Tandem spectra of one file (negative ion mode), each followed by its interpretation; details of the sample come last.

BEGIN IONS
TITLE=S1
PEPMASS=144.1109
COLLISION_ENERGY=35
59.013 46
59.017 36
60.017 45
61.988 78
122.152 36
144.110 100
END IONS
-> The ion is C8H15O2-. The selected precursor is its M+1 isotope peak. RT = 0.3 min

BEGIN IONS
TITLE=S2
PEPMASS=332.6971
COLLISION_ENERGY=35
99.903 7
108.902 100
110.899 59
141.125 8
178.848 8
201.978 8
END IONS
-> Likely inorganic or metal-containing ion. Estimated probability 0.65. RT = 0.3 min

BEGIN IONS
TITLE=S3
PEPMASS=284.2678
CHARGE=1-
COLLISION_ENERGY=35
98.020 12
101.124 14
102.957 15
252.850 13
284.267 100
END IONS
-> Ion formula probably C18H35O2-. The selected precursor is its M+1 isotope peak. RT = 0.3 min

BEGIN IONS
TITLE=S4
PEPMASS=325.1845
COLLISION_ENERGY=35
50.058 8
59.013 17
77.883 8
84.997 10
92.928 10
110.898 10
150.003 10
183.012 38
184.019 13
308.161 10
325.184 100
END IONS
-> [M-H]- of C18H30O3S; a weak lead is Dodecylbenzenesulfonic acid, CCCCCCCCCCCCc1ccc(S(=O)(=O)O)cc1 or something close to it. Estimated probability 0.65. RT = 0.3 min.
Peak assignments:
- 59.013 C2H3O2-
- 183.012 C8H7O3S-
- 184.019 C8H8O3S-•
- 325.184 C18H29O3S- (precursor)
Chance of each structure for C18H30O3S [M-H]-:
- 0.47 Dodecylbenzenesulfonic acid, CCCCCCCCCCCCc1ccc(S(=O)(=O)O)cc1
- 0.53 something else

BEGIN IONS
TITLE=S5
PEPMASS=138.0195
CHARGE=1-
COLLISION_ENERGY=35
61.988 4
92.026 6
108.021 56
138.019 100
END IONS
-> Likely formula C6H5NO3 ([M-H]-, ion C6H4NO3-). RT = 0.4 min

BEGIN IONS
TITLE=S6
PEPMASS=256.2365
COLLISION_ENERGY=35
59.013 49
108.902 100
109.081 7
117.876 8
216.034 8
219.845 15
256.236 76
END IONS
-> The ion is C16H31O2-. The selected precursor is its M+1 isotope peak. The spectrum may be mixed. RT = 0.4 min

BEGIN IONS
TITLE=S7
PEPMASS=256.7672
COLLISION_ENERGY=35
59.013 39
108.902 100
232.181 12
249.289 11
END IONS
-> Likely inorganic or metal-containing ion. A better scan would help confirm this. Estimated probability 0.78. RT = 0.4 min

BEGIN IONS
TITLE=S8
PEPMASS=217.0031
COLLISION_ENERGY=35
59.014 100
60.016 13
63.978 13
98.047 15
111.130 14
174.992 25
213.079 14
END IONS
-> Mass differences fit C2H2O to 174.992. RT = 0.4 min

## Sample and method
Species: Vibrio cholerae
Instrument: Thermo Fusion Orbitrap
Strain: N16961 background
Material: bacterial cells
Method: hilic neg
Sample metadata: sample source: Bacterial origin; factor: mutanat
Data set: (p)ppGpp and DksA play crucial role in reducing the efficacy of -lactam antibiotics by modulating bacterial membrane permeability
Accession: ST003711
